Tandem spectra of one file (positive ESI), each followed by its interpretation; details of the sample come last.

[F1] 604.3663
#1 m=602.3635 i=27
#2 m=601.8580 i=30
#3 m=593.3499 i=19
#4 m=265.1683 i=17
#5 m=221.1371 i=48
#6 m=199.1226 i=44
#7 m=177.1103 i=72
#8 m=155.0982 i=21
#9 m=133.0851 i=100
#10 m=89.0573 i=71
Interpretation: Tentative composition C30H54NO11+. This scan alone may not settle the call. Some main peaks are unassigned, so the spectrum may be mixed. Elutes at 216 s.

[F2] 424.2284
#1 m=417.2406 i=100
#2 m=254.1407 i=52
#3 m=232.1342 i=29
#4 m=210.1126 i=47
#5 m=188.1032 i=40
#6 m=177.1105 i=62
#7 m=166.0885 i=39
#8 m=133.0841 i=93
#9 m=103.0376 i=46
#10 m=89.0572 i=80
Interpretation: Likely magnesium adduct ion: MgC16H37N4O5Cl+. Elutes at 197 s.

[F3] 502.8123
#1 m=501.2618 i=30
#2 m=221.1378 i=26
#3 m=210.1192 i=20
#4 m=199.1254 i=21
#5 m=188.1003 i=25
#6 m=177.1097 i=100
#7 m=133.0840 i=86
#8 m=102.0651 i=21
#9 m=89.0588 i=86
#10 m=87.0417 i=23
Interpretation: Fragments with one fitting formula: 102.0651 C3H8N3O+, 89.0588 C4H9O2+. Possible markers: 89.0588 (polyethylene glycol unit). Elutes at 208 s.

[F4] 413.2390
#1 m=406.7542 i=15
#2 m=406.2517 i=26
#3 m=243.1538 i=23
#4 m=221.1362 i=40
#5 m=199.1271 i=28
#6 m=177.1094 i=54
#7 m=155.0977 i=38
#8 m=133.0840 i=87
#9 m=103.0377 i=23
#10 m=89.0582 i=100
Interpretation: Likely magnesium adduct ion: MgC15H39N3O6S+. Elutes at 197 s.

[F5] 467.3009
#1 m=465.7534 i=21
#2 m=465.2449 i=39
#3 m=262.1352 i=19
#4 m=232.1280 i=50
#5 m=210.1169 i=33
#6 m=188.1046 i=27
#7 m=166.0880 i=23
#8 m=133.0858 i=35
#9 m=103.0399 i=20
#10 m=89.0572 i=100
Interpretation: Tentative composition C26H43O7+. This scan alone may not settle the call. Some main peaks are unassigned, so the spectrum may be mixed. Elutes at 202 s.

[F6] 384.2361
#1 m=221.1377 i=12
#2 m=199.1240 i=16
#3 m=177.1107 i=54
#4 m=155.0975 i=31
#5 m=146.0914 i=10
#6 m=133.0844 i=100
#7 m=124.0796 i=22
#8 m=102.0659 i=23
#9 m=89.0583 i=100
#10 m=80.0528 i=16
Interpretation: Fragments with one fitting formula: 146.0914 C5H12N3O2+. Elutes at 192 s.

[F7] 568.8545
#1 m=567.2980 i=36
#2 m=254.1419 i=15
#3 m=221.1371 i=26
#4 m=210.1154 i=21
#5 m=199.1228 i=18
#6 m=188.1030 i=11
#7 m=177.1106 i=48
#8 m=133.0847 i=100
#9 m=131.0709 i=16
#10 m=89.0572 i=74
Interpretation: Fragments with one fitting formula: 131.0709 C6H11O3+. Elutes at 214 s.

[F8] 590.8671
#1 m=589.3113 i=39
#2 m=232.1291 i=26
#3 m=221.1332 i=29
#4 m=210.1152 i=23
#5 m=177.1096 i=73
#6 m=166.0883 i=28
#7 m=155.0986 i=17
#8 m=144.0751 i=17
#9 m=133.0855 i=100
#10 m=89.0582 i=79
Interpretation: No confident match or formula. Elutes at 216 s.

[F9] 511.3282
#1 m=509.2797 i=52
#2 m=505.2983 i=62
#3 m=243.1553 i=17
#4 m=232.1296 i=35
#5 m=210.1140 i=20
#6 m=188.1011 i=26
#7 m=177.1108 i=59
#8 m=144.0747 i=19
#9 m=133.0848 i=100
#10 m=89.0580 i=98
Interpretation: Tentative composition C28H47O8+. This scan alone may not settle the call. Some main peaks are unassigned, so the spectrum may be mixed. Elutes at 206 s.

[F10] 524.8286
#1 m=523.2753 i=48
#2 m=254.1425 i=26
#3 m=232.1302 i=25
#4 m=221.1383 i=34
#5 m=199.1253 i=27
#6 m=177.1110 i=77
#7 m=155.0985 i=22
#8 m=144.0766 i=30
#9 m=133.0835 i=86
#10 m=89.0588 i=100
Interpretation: Fragments with one fitting formula: 89.0588 C4H9O2+. Possible markers: 89.0588 (polyethylene glycol unit). Elutes at 209 s.

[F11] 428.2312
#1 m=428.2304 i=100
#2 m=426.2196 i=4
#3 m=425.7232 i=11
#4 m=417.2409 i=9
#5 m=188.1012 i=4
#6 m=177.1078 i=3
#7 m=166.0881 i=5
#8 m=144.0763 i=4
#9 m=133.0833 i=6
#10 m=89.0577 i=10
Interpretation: Fragments with one fitting formula: 144.0763 C5H10N3O2+. Elutes at 195 s.

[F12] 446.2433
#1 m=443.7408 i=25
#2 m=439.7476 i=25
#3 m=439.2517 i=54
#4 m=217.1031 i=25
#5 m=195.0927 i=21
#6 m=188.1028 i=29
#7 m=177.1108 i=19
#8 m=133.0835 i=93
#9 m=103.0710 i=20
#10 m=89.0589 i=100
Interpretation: Tentative composition C27H32N3O3+. Elutes at 200 s.

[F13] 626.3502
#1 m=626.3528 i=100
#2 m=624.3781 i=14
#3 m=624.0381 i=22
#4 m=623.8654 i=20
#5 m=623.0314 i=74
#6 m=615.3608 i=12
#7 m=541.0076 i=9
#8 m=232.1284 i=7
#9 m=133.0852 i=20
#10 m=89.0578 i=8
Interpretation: Tentative composition C30H53NNaO11+. This ion alone may not settle the call. Some main peaks are unassigned, so the spectrum may be mixed. Elutes at 217 s.

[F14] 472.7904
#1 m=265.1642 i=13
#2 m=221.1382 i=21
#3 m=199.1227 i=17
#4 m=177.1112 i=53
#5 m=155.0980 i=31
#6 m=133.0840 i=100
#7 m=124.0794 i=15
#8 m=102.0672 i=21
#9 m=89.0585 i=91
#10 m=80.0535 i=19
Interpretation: Fragments with one fitting formula: 89.0585 C4H9O2+. Possible markers: 89.0585 (polyethylene glycol unit). Elutes at 204 s.

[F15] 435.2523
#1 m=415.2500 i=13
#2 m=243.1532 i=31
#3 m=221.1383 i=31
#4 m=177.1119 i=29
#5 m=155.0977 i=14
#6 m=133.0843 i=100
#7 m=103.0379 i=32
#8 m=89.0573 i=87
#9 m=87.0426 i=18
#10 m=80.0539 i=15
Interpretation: Fragments with one fitting formula: 103.0379 C4H7O3+. Elutes at 200 s.

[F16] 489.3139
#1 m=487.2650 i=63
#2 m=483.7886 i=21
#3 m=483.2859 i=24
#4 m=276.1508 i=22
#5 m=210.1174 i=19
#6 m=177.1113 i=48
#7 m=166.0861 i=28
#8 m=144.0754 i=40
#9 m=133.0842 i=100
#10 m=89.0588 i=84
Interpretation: Fragments with one fitting formula: 89.0588 C4H9O2+. Possible markers: 89.0588 (polyethylene glycol unit). Elutes at 205 s.

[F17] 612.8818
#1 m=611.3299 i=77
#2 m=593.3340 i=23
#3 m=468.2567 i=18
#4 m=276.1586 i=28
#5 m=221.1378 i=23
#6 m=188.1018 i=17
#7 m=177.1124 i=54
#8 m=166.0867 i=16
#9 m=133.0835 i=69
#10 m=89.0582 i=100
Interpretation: Fragments with one fitting formula: 166.0867 C9H12NO2+. Elutes at 216 s.

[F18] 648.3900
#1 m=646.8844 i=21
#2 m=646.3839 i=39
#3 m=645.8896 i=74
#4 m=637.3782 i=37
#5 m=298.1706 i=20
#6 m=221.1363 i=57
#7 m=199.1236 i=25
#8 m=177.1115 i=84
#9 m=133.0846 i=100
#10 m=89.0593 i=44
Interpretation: Fragments with one fitting formula: 89.0593 C4H9O2+. Possible markers: 89.0593 (polyethylene glycol unit). Elutes at 220 s.

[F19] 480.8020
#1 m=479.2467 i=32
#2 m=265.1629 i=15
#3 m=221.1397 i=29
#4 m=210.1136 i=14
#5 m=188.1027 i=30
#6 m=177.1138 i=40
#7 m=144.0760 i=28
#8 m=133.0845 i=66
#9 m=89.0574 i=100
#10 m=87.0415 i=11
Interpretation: Fragments with one fitting formula: 144.0760 C5H10N3O2+. Elutes at 204 s.

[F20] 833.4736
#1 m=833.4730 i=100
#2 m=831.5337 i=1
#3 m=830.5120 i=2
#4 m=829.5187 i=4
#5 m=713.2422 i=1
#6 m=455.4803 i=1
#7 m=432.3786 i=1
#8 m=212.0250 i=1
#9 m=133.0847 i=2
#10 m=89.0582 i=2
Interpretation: Tentative composition C36H74NaO19+. This ion alone may not settle the call. Elutes at 196 s.

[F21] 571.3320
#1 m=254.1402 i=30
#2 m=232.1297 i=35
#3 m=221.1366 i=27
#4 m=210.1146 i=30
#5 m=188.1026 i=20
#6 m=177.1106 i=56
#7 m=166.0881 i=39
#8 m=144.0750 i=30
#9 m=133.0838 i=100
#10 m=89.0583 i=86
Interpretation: Tentative composition C26H51O13+. This ion alone may not settle the call. Some main peaks are unassigned, so the spectrum may be mixed. Elutes at 213 s.

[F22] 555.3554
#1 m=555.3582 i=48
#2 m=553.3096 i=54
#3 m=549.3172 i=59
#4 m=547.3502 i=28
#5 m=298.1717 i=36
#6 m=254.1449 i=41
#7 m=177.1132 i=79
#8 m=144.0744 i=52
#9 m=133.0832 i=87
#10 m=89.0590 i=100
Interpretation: Tentative composition C30H51O9+. This scan alone may not settle the call. Some main peaks are unassigned, so the spectrum may be mixed. Elutes at 212 s.

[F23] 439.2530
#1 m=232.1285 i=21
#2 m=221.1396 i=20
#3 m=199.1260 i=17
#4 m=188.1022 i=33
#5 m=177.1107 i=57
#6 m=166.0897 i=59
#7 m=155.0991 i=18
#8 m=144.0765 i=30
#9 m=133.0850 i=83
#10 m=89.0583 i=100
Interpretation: Tentative composition C20H39O10+. This ion alone may not settle the call. Elutes at 199 s.

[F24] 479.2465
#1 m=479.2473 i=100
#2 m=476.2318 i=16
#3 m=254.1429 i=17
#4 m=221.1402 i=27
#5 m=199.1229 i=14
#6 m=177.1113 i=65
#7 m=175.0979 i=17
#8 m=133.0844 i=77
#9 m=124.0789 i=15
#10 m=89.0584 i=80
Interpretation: The ion is C20H40NaO11+. This ion alone may not settle the call. Elutes at 203 s.

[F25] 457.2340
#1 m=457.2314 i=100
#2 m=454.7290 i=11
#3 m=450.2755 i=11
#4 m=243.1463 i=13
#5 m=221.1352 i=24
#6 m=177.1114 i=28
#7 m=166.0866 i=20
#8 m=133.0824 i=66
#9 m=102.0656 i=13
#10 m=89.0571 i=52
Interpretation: Fragments with one fitting formula: 102.0656 C3H8N3O+. Elutes at 200 s.

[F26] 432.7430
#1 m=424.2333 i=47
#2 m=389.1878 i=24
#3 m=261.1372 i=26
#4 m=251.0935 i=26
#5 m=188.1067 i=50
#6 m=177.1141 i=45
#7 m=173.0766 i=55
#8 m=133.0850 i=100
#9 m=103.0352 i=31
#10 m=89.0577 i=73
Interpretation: Unknown. Elutes at 198 s.

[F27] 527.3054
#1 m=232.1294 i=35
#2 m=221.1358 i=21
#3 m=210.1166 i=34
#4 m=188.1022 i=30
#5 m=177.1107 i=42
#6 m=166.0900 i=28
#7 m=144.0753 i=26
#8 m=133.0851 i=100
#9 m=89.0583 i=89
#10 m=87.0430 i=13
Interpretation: Tentative composition C24H47O12+. This scan alone may not settle the call. Elutes at 209 s.

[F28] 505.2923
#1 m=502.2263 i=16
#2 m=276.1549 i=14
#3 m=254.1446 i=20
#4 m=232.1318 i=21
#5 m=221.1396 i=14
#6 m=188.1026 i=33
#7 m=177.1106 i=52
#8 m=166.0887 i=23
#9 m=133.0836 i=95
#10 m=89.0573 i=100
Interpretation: No confident match or formula. Elutes at 208 s.

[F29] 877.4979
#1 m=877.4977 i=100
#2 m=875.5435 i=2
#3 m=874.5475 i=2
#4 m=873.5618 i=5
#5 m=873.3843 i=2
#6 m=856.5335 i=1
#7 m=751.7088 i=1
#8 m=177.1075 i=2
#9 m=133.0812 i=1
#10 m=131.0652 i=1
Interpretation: Tentative composition C38H78NaO20+. This ion alone may not settle the call. Elutes at 199 s.

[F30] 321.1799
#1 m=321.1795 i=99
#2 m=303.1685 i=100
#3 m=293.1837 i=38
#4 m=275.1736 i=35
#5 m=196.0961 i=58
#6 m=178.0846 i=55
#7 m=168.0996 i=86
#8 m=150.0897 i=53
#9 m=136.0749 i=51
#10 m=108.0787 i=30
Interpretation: Likely formula C17H24N2O4 ([M+H]+, ion C17H25N2O4+). This scan alone may not settle the call. Elutes at 210 s.
Assigned peaks: 136.0749 C8H10NO+ | 196.0961 C10H14NO3+ | 275.1736 C16H23N2O2+ | 293.1837 C16H25N2O3+ | 303.1685 C17H23N2O3+ | 321.1795 C17H25N2O4+ precursor

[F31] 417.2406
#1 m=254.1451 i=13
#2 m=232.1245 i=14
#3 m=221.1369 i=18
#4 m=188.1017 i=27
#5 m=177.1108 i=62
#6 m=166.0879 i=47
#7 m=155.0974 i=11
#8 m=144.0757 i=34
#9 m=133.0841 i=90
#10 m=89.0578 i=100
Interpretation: Fragments with one fitting formula: 144.0757 C5H10N3O2+. Elutes at 195 s.

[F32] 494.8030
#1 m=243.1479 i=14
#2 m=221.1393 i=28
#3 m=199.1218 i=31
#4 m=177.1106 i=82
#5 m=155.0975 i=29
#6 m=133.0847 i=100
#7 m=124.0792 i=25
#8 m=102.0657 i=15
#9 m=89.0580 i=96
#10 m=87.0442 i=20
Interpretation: Fragments with one fitting formula: 102.0657 C3H8N3O+, 87.0442 C4H7O2+. Elutes at 206 s.

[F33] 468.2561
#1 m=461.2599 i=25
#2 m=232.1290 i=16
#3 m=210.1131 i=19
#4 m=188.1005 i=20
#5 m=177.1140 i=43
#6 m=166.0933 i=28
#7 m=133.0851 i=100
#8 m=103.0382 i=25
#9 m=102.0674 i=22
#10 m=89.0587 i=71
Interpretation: Fragments with one fitting formula: 103.0382 C4H7O3+, 89.0587 C4H9O2+. Possible markers: 89.0587 (polyethylene glycol unit). Elutes at 203 s.

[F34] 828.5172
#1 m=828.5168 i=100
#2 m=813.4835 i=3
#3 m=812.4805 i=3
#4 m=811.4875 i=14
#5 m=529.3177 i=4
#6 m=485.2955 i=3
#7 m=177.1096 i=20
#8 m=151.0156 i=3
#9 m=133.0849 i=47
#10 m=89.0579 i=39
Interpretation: [M+NH4]+ of C36H74O19, probably OCCOCCOCCOCCOCCOCCOCCOCCOCCOCCOCCOCCOCCOCCOCCOCCOCCOCCO. Elutes at 196 s.
Assigned peaks: 133.0849 C6H13O3+ | 811.4875 C36H75O19+ | 812.4805 C35H74NO19+ | 828.5168 C36H78NO19+ precursor
Candidates for C36H74O19 [M+NH4]+, with the chance of each: OCCOCCOCCOCCOCCOCCOCCOCCOCCOCCOCCOCCOCCOCCOCCOCCOCCOCCO: 0.71 | something else: 0.29

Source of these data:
Organism: Homo sapiens
Instrument: maXis impact HD
Run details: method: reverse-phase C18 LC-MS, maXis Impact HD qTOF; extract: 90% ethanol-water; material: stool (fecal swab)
Dataset: American Gut Phase 1 - Metabolomics
MassIVE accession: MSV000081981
